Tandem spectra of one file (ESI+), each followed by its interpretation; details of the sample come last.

spec = Spectrum(Title="S1", PrecursorMz=391.2050, peaks=[(70.067, 361), (116.072, 470), (120.081, 423, "C8H10N+"), (128.108, 999, "C7H14NO+"), (212.129, 259, "C11H18NO3+"), (215.079, 197, "C9H13NO5+•"), (230.137, 203), (245.113, 567, "C10H17N2O5+"), (271.165, 437, "C13H23N2O4+"), (272.170, 188)])
Result: C17H31N2O8+; most likely C17H30N2O8 as [M+H]+. No structure assigned. Likely class: Carboxylic acids and derivatives. A better scan would help confirm this. (p = 0.88). Eluted at 137 s.

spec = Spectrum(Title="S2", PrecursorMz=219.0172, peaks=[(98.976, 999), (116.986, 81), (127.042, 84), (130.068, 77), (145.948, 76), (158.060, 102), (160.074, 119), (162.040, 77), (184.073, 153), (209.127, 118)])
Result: Reads as inorganic or metal-containing ion. A better scan would help confirm this. (p = 0.78). Eluted at 158 s.

spec = Spectrum(Title="S3", PrecursorMz=417.2130, peaks=[(70.066, 233), (120.082, 192, "C8H10N+"), (127.087, 999, "C6H11N2O+"), (155.081, 743, "C7H11N2O2+"), (169.062, 104, "C7H9N2O3+"), (211.086, 340, "C13H11N2O+"), (212.094, 100, "C13H12N2O+•"), (245.128, 115, "C14H17N2O2+"), (274.155, 145, "C15H20N3O2+"), (302.148, 105, "C16H20N3O3+")])
Result: Tentative composition C21H29N4O5+. (p = 0.56). Eluted at 170 s.
Possible structures for C21H28N4O5 [M+H]+ (probability): NCC(=O)N1CCCC1C(=O)NC(Cc1ccccc1)C(=O)N1CCCC1C(=O)O (in silico): 11%; NC(Cc1ccccc1)C(=O)N1CCCC1C(=O)NCC(=O)N1CCCC1C(=O)O: 3%; other: 86%

spec = Spectrum(Title="S4", PrecursorMz=257.0741, peaks=[(132.959, 116), (142.954, 127), (181.075, 92, "C12H9N2+"), (209.070, 999, "C13H9N2O+"), (210.073, 134), (223.086, 871, "C14H11N2O+"), (224.093, 526), (225.098, 110), (242.051, 281, "C13H10N2OS+•"), (257.075, 317, "C14H13N2OS+ (precursor)")])
Result: Tentative composition C14H13N2OS+. This spectrum alone may not be enough to confirm it. (p = 0.65). Eluted at 164 s.

spec = Spectrum(Title="S5", PrecursorMz=180.0648, peaks=[(92.051, 286), (98.976, 132), (120.045, 999, "C7H6NO+"), (121.049, 177)])
Result: Tentative composition C9H10NO3+. Another ion of the same compound would help confirm this. (p = 0.88). Eluted at 169 s.

spec = Spectrum(Title="S6", PrecursorMz=302.1501, peaks=[(114.055, 193, "C5H8NO2+"), (130.065, 231, "C9H8N+"), (132.081, 530, "C9H10N+"), (136.075, 103), (142.064, 174), (159.092, 999, "C10H11N2+"), (160.095, 122), (160.990, 122), (170.061, 224, "C11H8NO+"), (285.127, 104)])
Result: [M+H]+ of C16H19N3O3; probably trp-pro, NC(Cc1c[nH]c2ccccc12)C(=O)N1CCCC1C(=O)O or a near isomer. Likely class: Carboxylic acids and derivatives. (p = 0.80). Eluted at 156 s.
Possible structures for C16H19N3O3 [M+H]+ (probability): trp-pro, NC(Cc1c[nH]c2ccccc12)C(=O)N1CCCC1C(=O)O: 80%; other: 20%

spec = Spectrum(Title="S7", PrecursorMz=310.1077, peaks=[(147.115, 128), (182.062, 87), (209.078, 87), (210.056, 337, "C13H8NO2+"), (210.093, 72), (238.086, 999, "C15H12NO2+"), (239.091, 154), (282.076, 441, "C16H12NO4+"), (283.082, 72), (310.108, 599, "C18H16NO4+ (precursor)")])
Result: C18H16NO4+; most likely C18H15NO4 as [M+H]+. No structure assigned. A better scan would help confirm this. (p = 0.75). Eluted at 160 s.

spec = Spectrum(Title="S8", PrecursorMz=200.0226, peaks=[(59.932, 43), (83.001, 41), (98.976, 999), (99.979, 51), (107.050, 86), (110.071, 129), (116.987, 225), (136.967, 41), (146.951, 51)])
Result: Reads as inorganic or metal-containing ion. (p = 0.80). Eluted at 135 s.

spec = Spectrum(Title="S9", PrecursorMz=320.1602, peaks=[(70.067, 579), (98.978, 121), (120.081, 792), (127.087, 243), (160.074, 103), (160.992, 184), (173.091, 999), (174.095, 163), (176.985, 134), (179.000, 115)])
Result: Tentative composition C16H22N3O4+. Eluted at 145 s.

spec = Spectrum(Title="S10", PrecursorMz=392.1263, peaks=[(70.067, 143), (86.097, 217, "C5H12N+"), (128.107, 229, "C7H14NO+"), (149.025, 172), (209.073, 529, "C10H13N2OS+"), (209.093, 120, "C10H13N2O3+"), (215.082, 999, "C12H11N2O2+"), (229.152, 149), (231.081, 180), (243.078, 183, "C16H9N3+•")])
Result: Tentative composition C18H22N3O5S+. (p = 0.54). Eluted at 168 s.

spec = Spectrum(Title="S11", PrecursorMz=227.0808, peaks=[(114.055, 110), (156.067, 59), (163.019, 60), (172.070, 57), (184.063, 580, "C11H8N2O+•"), (195.013, 59), (199.088, 219), (212.057, 999, "C12H8N2O2+•"), (213.061, 79), (227.082, 710, "C13H11N2O2+ (precursor)")])
Result: C13H11N2O2+; most likely C13H10N2O2 as [M+H]+. No structure assigned. A better scan would help confirm this. (p = 0.73). Eluted at 141 s.
Possible structures for C13H10N2O2 [M+H]+ (probability): 6-Methoxyphenazin-1-ol, COc1cccc2nc3c(O)cccc3nc12: 7%; C[n+]1c2cc(O)ccc2nc2c([O-])cccc21 (in silico): 4%; other: 89%

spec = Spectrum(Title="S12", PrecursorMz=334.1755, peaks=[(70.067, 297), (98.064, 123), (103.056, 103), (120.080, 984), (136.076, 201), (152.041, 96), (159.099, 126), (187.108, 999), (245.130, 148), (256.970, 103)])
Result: C17H24N3O4+; most likely C17H23N3O4 as [M+H]+. No structure assigned. Eluted at 134 s.

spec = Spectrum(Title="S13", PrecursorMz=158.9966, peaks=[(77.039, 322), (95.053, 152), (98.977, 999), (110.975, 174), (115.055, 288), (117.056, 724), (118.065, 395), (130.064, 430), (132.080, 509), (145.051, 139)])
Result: Probably not a sample metabolite as such: iron adduct ion, FeC2H7N4O+. A better scan would help confirm this. (p = 0.74). Eluted at 132 s.

spec = Spectrum(Title="S14", PrecursorMz=560.2714, peaks=[(116.073, 113), (120.081, 145, "C8H10N+"), (141.107, 130), (169.098, 461, "C8H13N2O2+"), (245.113, 999, "C10H17N2O5+"), (246.120, 182, "C8H16N5O4+"), (247.113, 110, "C18H15O+"), (279.058, 139, "C7H11N4O8+"), (392.187, 104, "C24H26NO4+"), (560.268, 112, "C27H38N5O8+ (precursor)")])
Result: Tentative composition C27H38N5O8+. (p = 0.56). Eluted at 163 s.
Possible structures for C27H37N5O8 [M+H]+ (probability): CC(N)C(=O)N1CCCC1C(=O)NC(Cc1ccccc1)C(=O)N1CCCC1C(=O)NC(CCC(=O)O)C(=O)O: 34%; other: 66%

spec = Spectrum(Title="S15", PrecursorMz=377.1452, peaks=[(157.106, 100), (159.099, 97), (194.095, 73), (198.066, 165, "C11H8N3O+"), (200.082, 85, "C11H10N3O+"), (216.084, 150, "C7H12N4O4+•"), (243.087, 999), (263.143, 89), (313.210, 73), (377.149, 496, "C17H21N4O6+ (precursor)")])
Result: [M+H]+ of C17H20N4O6; best candidate, uncertain: Riboflavin, Cc1cc2nc3c(=O)[nH]c(=O)nc-3n(CC(O)C(O)C(O)CO)c2cc1C. Likely class: Pteridines and derivatives. (p = 0.58). Eluted at 163 s.
Possible structures for C17H20N4O6 [M+H]+ (probability): Riboflavin, Cc1cc2nc3c(=O)[nH]c(=O)nc-3n(CC(O)C(O)C(O)CO)c2cc1C: 58%; Cc1ccc2c(nc3c(=O)[nH]c(=O)nc-3n2CC(O)C(O)C(O)CO)c1C: 6%; other: 36%

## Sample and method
Organism or sample type: Pseudomonas aeruginosa
Acquired on: impact
Time: 72 h
Porcine gastric mucin % w/v: 0.5
Medium: SCFM2 artificial sputum medium
Strain: PAO1
Setting: static 24-well plate, 37 C
Data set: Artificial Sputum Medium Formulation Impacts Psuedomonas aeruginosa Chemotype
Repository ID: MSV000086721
